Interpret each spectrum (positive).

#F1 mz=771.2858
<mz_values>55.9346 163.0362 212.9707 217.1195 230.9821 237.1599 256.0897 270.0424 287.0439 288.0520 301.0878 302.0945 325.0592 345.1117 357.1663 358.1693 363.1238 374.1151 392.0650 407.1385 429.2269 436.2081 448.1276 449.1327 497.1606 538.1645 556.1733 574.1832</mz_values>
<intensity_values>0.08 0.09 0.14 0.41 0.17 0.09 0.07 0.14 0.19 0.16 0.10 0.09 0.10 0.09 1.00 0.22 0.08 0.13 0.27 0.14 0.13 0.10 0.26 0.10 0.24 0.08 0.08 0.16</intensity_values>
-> Unassigned. It comes off at 313 s.

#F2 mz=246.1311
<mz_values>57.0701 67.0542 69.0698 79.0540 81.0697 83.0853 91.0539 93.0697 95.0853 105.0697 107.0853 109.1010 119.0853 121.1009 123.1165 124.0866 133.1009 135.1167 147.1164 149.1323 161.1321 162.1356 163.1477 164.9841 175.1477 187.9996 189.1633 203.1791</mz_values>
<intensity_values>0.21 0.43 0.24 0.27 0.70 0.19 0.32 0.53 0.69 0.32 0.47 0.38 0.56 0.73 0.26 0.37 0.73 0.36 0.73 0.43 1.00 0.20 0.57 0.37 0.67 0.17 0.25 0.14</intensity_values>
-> Small ions: 161.1321 C12H17+, 147.1164 C11H15+, 135.1167 C10H15+, 133.1009 C10H13+, 124.0866 C6H10N3+, 121.1009 C9H13+, 119.0853 C9H11+, 109.1010 C8H13+, 107.0853 C8H11+, 105.0697 C8H9+, 95.0853 C7H11+, 93.0697 C7H9+, 91.0539 C7H7+, 83.0853 C6H11+, 81.0697 C6H9+, 79.0540 C6H7+, 69.0698 C5H9+, 67.0542 C5H7+, 57.0701 C4H9+. Formula candidates: C15H20NS+, score 0.27. It comes off at 461 s.

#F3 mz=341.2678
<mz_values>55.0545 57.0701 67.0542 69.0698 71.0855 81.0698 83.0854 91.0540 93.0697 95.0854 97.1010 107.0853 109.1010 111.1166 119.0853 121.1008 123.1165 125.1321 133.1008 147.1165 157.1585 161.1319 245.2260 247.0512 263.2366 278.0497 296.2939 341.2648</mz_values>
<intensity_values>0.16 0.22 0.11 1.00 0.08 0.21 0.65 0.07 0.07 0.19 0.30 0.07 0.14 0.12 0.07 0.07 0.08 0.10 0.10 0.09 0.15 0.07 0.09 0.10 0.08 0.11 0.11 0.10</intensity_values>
<assignment>"C4H7+" "C4H9+" "C5H7+" "C5H9+" "C5H11+" "C6H9+" "C6H11+" "C7H7+" "C7H9+" "C7H11+" "C7H13+" "C8H11+" "C8H13+" "C8H15+" "C9H11+" "C9H13+" "C9H15+" "C9H17+" "C10H13+" "C11H15+" "C10H21O+" "C12H17+" "C18H29+ (loss of C2H8O4)" "" "C18H31O+ (loss of C2H6O3)" "" "" "precursor"</assignment>
-> Likely formula C20H36O4 ([M+H]+, ion C20H37O4+). It comes off at 405 s.

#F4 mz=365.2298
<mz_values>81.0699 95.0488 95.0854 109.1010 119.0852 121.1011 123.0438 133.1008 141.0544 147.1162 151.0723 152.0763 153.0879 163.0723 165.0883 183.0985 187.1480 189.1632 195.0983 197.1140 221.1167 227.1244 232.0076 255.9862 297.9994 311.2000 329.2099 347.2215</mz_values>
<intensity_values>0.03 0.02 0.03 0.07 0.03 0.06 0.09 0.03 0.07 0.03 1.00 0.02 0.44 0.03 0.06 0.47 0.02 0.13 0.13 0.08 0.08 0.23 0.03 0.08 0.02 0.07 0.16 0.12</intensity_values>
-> Ion formula probably C21H33O5+. A better scan would help confirm this. Some main peaks are unassigned, so the spectrum may be mixed. It comes off at 82 s.

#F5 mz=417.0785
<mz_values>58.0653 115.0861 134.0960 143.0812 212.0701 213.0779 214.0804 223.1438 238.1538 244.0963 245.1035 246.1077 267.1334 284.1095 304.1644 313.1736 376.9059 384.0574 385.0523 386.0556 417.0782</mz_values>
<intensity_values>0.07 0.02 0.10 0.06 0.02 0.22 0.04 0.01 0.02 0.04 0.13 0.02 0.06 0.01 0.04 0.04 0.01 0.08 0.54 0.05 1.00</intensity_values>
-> Neutral losses: CH4O to 385.0523. Small ions: 143.0812 C6H11N2O2+, 134.0960 C9H12N+, 58.0653 C3H8N+. Formula candidates: C11H18N6NaO8S+, score 0.16. It comes off at 50 s.

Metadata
Source: Alternaria
MS platform: Q Exactive
Method: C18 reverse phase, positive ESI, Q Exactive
Material: fungal culture extract
Time: 3 weeks
Extract: ethyl acetate
Project: Chemical and Genetic Fungal Diversity
Accession: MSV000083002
